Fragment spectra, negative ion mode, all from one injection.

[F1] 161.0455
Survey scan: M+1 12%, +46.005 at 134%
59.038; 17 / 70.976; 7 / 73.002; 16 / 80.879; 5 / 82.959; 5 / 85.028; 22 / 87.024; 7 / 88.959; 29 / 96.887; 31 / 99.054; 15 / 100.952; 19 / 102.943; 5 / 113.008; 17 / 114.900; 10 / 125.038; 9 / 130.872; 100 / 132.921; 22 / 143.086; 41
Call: Best ion formula, uncertain: C6H9O5-. Much of the strong signal is not assigned to this ion. RT = 19.9 min Energy setting: 35.

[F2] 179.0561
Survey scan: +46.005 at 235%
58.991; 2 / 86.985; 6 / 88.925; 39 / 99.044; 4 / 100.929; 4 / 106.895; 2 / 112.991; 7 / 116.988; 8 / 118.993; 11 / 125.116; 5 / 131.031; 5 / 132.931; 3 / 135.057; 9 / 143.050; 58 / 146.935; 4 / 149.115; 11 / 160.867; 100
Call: Best ion formula, uncertain: C6H11O6-. Much of the strong signal is not assigned to this ion. RT = 20.1 min Energy setting: 35.

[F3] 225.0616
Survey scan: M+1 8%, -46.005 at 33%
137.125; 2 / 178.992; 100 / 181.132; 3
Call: Best ion formula, uncertain: C7H13O8-. A better scan would help confirm this. Much of the strong signal is not assigned to this ion. RT = 20.3 min Energy setting: 35.

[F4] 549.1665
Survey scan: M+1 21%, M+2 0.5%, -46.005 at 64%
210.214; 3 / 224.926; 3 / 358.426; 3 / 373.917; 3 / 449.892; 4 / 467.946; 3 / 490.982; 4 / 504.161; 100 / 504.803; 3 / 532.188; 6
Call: Best ion formula, uncertain: C19H33O18-. A better scan would help confirm this. Much of the strong signal is not assigned to this ion. RT = 20.3 min Energy setting: 35.

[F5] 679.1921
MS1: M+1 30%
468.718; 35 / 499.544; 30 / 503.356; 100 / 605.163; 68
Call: Best ion formula, uncertain: C24H39O22-. A better scan would help confirm this. Much of the strong signal is not assigned to this ion. RT = 20.3 min Energy setting: 35.

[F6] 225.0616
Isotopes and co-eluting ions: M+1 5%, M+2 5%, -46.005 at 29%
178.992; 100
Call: Best ion formula, uncertain: C7H13O8-. Much of the strong signal is not assigned to this ion. RT = 20.4 min Energy setting: 35.

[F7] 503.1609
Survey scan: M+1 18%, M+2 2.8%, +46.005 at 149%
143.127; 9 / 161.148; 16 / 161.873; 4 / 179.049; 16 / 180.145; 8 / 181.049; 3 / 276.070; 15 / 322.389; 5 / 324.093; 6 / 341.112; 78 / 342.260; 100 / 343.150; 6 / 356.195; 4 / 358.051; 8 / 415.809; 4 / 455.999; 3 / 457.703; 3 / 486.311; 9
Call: Best ion formula, uncertain: C18H31O16-. Another ion of the same compound would help confirm this. Much of the strong signal is not assigned to this ion. RT = 20.4 min Energy setting: 35.

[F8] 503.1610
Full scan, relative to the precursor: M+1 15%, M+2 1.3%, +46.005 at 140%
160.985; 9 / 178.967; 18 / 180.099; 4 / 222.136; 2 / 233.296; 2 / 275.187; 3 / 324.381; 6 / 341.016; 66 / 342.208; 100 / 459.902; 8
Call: Best ion formula, uncertain: C18H31O16-. Another ion of the same compound would help confirm this. Much of the strong signal is not assigned to this ion. RT = 20.4 min Energy setting: 35.

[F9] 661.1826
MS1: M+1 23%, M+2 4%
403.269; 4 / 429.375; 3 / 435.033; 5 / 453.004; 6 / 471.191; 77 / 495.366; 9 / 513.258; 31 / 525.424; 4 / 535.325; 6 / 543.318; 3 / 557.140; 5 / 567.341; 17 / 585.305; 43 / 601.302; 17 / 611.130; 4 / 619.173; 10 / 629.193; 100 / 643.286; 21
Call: Best ion formula, uncertain: C24H37O21-. Another ion of the same compound would help confirm this. RT = 20.6 min Energy setting: 35.

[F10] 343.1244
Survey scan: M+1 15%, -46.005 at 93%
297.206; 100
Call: Best ion formula, uncertain: C12H23O11-. Much of the strong signal is not assigned to this ion. RT = 20.9 min Energy setting: 35.

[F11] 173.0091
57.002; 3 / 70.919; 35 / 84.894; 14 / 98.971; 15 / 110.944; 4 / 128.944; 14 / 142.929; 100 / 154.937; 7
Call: Best ion formula, uncertain: C6H5O6-. Another ion of the same compound would help confirm this. Much of the strong signal is not assigned to this ion. RT = 21.0 min Energy setting: 35.

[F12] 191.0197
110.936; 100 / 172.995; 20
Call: Best ion formula, uncertain: C6H7O7-. Much of the strong signal is not assigned to this ion. The spectrum may be mixed. RT = 21.0 min Energy setting: 35.

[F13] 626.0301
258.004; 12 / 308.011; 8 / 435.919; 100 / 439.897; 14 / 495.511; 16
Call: Likely inorganic or metal-containing ion. Confidence 0.65. RT = 21.2 min Energy setting: 35.

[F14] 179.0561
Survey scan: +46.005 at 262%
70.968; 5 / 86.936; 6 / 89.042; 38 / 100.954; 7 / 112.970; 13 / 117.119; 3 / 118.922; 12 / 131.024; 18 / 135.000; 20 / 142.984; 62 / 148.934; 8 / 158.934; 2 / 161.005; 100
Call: Best ion formula, uncertain: C6H11O6-. Much of the strong signal is not assigned to this ion. RT = 21.4 min Energy setting: 35.

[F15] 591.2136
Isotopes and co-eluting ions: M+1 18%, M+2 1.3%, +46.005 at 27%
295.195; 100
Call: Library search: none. Ranked ion formulas (unconfirmed): C35H31N2O7- (77% of fragment height). RT = 21.4 min Energy setting: 35.

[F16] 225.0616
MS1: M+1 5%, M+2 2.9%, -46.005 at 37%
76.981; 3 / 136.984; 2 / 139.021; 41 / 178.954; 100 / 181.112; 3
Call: Best ion formula, uncertain: C7H13O8-. Much of the strong signal is not assigned to this ion. RT = 21.5 min Energy setting: 35.

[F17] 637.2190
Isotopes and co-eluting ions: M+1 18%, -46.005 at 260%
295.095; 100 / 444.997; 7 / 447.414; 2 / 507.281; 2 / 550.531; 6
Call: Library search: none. Ranked ion formulas (unconfirmed): C27H43O13P2- (62% of fragment height). RT = 21.6 min Energy setting: 35.

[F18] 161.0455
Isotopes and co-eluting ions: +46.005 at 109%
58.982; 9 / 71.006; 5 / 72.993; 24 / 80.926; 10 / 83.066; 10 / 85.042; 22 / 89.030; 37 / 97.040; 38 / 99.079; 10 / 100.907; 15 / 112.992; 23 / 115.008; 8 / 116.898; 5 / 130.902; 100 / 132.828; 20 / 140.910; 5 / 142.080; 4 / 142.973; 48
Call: Best ion formula, uncertain: C6H9O5-. Much of the strong signal is not assigned to this ion. RT = 21.6 min Energy setting: 35.

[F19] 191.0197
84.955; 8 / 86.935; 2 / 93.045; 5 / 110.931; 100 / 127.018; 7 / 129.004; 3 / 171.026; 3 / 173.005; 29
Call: Likely inorganic or metal-containing ion. A better scan would help confirm this. Confidence 0.78. The spectrum may be mixed. RT = 21.7 min Energy setting: 35.

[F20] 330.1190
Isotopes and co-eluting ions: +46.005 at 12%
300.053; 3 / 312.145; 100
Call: Composition C14H20NO8-; not identified further. A better scan would help confirm this. Much of the strong signal is not assigned to this ion. RT = 21.9 min Energy setting: 35.

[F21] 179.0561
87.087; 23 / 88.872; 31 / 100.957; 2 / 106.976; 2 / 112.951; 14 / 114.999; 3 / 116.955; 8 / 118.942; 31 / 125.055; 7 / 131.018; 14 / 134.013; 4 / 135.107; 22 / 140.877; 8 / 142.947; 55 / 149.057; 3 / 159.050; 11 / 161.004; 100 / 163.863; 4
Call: Best ion formula, uncertain: C6H11O6-. A better scan would help confirm this. Much of the strong signal is not assigned to this ion. The spectrum may be mixed. RT = 22.0 min Energy setting: 35.

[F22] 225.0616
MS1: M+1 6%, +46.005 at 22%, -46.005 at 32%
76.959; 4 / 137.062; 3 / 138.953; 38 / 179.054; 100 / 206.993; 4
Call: Best ion formula, uncertain: C7H13O8-. RT = 22.1 min Energy setting: 35.

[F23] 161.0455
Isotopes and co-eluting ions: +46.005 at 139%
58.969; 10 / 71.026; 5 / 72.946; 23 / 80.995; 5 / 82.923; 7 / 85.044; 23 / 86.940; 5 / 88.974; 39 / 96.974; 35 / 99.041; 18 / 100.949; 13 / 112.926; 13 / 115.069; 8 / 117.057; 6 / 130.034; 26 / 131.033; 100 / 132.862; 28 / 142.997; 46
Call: Ion C6H9O5-, likely [M-H]- of C6H10O5; structure open. Much of the strong signal is not assigned to this ion. RT = 22.2 min Energy setting: 35.

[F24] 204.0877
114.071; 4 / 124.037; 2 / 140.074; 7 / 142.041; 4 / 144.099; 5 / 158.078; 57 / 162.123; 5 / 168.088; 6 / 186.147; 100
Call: Best ion formula, uncertain: C8H14NO5-. Much of the strong signal is not assigned to this ion. RT = 22.3 min Energy setting: 35.

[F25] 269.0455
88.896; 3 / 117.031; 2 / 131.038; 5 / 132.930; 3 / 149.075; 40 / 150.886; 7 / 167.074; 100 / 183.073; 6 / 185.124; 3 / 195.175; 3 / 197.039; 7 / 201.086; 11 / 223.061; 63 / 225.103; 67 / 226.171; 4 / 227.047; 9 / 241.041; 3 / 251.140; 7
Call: Best ion formula, uncertain: C15H9O5-. A better scan would help confirm this. Much of the strong signal is not assigned to this ion. The spectrum may be mixed. RT = 22.3 min Energy setting: 35.

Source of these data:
Listed for the study as a whole: Petroselinum crispum, blank sample
Acquired on: LTQ-FT (Thermo Fisher Scientific)
Sample metadata: treatment: greenhouse grown, 34S labeled; tissue: shoot; organism: Petroselinum crispum
Dataset: LC-MS analysis of parsley
